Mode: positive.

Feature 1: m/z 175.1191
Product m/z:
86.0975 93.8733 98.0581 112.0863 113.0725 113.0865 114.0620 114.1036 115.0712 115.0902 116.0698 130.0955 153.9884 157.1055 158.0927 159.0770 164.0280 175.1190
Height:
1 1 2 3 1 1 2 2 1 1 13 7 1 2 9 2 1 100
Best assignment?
[M+H]+ of C6H14N4O2; a weak lead is Arginine, NC(N)=NCCCC(N)C(=O)O or something close to it. Class: Carboxylic acids and derivatives. A better scan would help confirm this. (p = 0.53). Retention 20 s.
Annotated peaks: 112.0863 C5H10N3+ loss of CH5NO2 | 114.1036 C5H12N3+ loss of CH3NO2 | 116.0698 C5H10NO2+ loss of CH5N3 | 158.0927 C6H12N3O2+ loss of NH3 | 175.1190 C6H15N4O2+ precursor
Ranked candidates for C6H14N4O2 [M+H]+: Arginine, NC(N)=NCCCC(N)C(=O)O: 38% | not listed: 62%

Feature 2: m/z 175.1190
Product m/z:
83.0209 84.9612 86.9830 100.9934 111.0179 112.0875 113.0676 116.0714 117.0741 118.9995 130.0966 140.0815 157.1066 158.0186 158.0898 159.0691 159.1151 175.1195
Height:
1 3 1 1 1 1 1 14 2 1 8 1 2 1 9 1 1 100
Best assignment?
[M+H]+ of C6H14N4O2; a weak lead is Arginine, NC(N)=NCCCC(N)C(=O)O or something close to it. A better scan would help confirm this. (p = 0.56). Retention 21 s.
Annotated peaks: 112.0875 C5H10N3+ loss of CH5NO2 | 116.0714 C5H10NO2+ loss of CH5N3 | 130.0966 C5H12N3O+ loss of CH3NO | 140.0815 C6H10N3O+ loss of H2O + NH3 | 175.1195 C6H15N4O2+ precursor
Ranked candidates for C6H14N4O2 [M+H]+: Arginine, NC(N)=NCCCC(N)C(=O)O: 45% | 2-amino-4-[carbamimidoyl(methyl)amino]butanoic acid, CN(CCC(N)C(=O)O)C(=N)N: 3% | not listed: 52%

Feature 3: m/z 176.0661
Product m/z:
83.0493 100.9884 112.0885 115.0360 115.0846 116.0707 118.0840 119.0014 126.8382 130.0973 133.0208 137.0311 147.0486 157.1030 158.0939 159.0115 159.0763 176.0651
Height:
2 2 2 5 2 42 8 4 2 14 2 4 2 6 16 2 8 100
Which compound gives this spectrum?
Not annotated. Retention 22 s.

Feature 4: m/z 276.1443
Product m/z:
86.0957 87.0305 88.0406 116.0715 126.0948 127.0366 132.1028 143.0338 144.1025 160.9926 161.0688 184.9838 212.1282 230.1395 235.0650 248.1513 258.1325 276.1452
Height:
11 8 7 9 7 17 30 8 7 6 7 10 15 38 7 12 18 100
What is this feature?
Composition C12H22NO6+; not identified further. Retention 24 s.

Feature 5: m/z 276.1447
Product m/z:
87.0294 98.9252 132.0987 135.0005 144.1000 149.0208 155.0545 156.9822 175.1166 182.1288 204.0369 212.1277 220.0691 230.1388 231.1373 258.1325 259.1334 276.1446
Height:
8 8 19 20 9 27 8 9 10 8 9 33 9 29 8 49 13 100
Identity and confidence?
Ion formula probably C12H22NO6+. Retention 25 s.

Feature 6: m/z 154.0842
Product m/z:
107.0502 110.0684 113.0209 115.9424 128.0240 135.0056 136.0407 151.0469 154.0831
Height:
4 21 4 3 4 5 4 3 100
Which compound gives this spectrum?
Ion formula probably C6H13NNaO2+. A better scan would help confirm this. Retention 25 s.

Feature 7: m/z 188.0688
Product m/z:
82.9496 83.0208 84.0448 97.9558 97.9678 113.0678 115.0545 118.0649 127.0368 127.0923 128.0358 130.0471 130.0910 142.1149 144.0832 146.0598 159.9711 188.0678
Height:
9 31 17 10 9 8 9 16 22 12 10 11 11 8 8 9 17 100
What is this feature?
By mass alone: 118.0649 C8H8N+, 84.0448 C4H6NO+. Commonly read as 84.0448 (glutamate or glutamine fragment), though other structures fit. Retention 25 s.

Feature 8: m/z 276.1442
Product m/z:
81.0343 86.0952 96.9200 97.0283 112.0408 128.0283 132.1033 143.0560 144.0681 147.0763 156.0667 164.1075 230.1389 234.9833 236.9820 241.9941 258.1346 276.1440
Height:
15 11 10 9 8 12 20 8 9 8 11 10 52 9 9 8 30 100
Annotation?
Ion formula probably C12H22NO6+. Retention 25 s.

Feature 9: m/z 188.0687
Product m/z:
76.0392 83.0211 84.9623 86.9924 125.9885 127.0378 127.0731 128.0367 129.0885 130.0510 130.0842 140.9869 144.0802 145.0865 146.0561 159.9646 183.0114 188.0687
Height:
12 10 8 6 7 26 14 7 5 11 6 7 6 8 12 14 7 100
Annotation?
No confident match or formula. Retention 26 s.

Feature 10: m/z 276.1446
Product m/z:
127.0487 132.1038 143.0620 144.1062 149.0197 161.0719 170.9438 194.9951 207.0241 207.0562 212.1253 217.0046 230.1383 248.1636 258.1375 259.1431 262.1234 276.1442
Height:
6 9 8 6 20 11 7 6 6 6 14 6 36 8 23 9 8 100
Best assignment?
Ion formula probably C12H22NO6+. Retention 26 s.

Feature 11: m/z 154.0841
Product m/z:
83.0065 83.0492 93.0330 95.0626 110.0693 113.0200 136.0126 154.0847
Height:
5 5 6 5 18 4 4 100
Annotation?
Ion formula probably C6H13NNaO2+. A better scan would help confirm this. Retention 27 s.

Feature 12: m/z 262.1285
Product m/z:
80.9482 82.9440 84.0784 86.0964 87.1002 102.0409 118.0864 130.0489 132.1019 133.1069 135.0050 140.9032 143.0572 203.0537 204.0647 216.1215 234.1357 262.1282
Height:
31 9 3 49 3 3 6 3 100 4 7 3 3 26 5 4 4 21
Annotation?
Likely formula C11H19NO6 ([M+H]+, ion C11H20NO6+). Class: Carboxylic acids and derivatives. (p = 0.71). Retention 27 s.
Annotated peaks: 86.0964 C5H12N+ | 118.0864 C5H12NO2+ | 132.1019 C6H14NO2+ | 262.1282 C11H20NO6+ precursor

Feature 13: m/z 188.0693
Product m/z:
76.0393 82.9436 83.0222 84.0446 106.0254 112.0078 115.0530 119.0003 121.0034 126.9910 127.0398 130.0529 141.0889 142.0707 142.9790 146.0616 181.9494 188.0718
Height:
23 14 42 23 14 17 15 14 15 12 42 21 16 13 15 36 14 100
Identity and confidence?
By mass alone: 84.0446 C4H6NO+. Commonly read as 84.0446 (glutamate or glutamine fragment), though other structures fit. Retention 27 s.

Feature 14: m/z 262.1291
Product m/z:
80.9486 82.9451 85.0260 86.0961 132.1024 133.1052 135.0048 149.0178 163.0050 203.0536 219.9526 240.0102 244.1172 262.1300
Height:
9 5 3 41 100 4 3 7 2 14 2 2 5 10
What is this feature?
Likely formula C11H19NO6 ([M+H]+, ion C11H20NO6+). Class: Carboxylic acids and derivatives. (p = 0.72). Retention 28 s.
Annotated peaks: 86.0961 C5H12N+ | 132.1024 C6H14NO2+ | 244.1172 C11H18NO5+ loss of H2O | 262.1300 C11H20NO6+ precursor

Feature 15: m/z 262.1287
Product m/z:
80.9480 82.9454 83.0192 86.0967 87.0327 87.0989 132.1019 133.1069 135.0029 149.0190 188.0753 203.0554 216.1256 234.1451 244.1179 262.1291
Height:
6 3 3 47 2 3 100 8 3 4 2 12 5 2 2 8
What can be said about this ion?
Likely formula C11H19NO6 ([M+H]+, ion C11H20NO6+). A better scan would help confirm this. (p = 0.72). Retention 29 s.
Annotated peaks: 86.0967 C5H12N+ | 132.1019 C6H14NO2+ | 203.0554 C8H11O6+ loss of C3H9N | 262.1291 C11H20NO6+ precursor

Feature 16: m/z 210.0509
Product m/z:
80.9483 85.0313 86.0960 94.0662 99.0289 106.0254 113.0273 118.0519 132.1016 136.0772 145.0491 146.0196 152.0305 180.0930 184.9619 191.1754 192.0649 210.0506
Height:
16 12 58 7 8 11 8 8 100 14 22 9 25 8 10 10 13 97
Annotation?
By mass alone: 86.0960 C5H12N+. Commonly read as 86.0960 (leucine or isoleucine immonium), though other structures fit. Retention 31 s.

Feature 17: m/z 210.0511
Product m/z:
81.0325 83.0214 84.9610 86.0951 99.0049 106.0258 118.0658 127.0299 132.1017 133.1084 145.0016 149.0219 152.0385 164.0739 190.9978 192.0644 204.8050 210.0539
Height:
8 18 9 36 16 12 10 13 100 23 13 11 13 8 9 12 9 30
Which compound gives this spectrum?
Ion formula probably C6H10ClN5Na+. This ion alone may not settle the call. Some main peaks are unassigned, so the spectrum may be mixed. Retention 31 s.

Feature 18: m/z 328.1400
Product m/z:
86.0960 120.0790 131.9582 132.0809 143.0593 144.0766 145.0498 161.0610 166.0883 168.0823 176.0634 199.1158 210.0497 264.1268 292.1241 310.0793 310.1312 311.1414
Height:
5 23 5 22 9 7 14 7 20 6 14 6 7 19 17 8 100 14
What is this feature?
Ion formula probably C15H22NO7+. Retention 32 s.

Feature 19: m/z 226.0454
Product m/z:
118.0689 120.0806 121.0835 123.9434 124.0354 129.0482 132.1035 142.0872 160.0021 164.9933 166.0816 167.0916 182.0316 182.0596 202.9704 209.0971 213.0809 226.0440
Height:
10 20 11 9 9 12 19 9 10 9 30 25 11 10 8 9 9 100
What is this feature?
Not annotated. Retention 33 s.

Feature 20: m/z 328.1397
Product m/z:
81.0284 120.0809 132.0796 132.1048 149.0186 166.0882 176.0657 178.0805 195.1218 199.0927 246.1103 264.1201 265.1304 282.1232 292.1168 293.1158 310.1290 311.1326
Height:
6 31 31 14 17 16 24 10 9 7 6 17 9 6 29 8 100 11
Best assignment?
Likely formula C15H21NO7 ([M+H]+, ion C15H22NO7+). Retention 33 s.

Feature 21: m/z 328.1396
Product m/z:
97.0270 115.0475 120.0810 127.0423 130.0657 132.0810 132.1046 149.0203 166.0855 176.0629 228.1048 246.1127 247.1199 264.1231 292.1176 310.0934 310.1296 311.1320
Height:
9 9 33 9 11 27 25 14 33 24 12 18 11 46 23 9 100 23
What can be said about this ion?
Likely formula C15H21NO7 ([M+H]+, ion C15H22NO7+). Class: Carboxylic acids and derivatives. (p = 0.82). Retention 34 s.
Annotated peaks: 120.0810 C8H10N+ | 130.0657 C9H8N+ | 132.0810 C9H10N+ | 166.0855 C9H12NO2+ | 176.0629 C14H8+• | 246.1127 C14H16NO3+ loss of CH6O4 | 247.1199 C14H17NO3+• | 264.1231 C14H18NO4+ loss of CH2O2 + H2O | 292.1176 C15H18NO5+ loss of 2 H2O | 310.1296 C15H20NO6+ loss of H2O

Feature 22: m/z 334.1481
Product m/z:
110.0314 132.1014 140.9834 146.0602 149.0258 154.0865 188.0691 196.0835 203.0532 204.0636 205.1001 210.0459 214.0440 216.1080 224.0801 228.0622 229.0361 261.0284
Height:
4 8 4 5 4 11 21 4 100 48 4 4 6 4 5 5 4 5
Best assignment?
Likely formula C18H23NO3S ([M+H]+, ion C18H24NO3S+). A better scan would help confirm this. (p = 0.77). Retention 34 s.
Annotated peaks: 132.1014 C6H14NO2+ | 146.0602 C9H8NO+ | 154.0865 C8H12NO2+ | 203.0532 C12H11OS+

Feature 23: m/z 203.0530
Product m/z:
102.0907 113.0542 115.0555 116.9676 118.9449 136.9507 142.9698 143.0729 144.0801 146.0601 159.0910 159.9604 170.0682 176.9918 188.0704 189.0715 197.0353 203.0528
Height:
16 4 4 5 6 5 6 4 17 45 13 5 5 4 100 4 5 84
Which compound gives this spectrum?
Likely calcium adduct ion: CaC6H15N2OS+. (p = 0.57). Retention 35 s.

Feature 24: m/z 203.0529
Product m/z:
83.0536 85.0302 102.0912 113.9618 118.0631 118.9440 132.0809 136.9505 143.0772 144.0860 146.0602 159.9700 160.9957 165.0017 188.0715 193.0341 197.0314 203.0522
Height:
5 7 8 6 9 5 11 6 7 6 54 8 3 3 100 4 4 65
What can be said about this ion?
Likely calcium adduct ion: CaC6H15N2OS+. (p = 0.57). Retention 37 s.

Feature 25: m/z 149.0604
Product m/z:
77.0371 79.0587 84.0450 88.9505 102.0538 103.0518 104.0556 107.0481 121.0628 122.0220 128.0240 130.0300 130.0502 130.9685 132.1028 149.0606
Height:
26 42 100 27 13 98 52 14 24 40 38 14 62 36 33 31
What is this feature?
Ion formula probably C9H9O2+. A better scan would help confirm this. Retention 37 s.

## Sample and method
Sample origin: Homo sapiens
Acquired on: maXis 4G
Preparation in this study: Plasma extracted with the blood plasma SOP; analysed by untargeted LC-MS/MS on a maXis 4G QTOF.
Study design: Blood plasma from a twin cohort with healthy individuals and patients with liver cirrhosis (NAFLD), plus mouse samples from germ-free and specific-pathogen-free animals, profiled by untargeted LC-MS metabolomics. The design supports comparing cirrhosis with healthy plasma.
Clinical group: healthy
Material: blood plasma
Study: Nobel twin study blood plasma
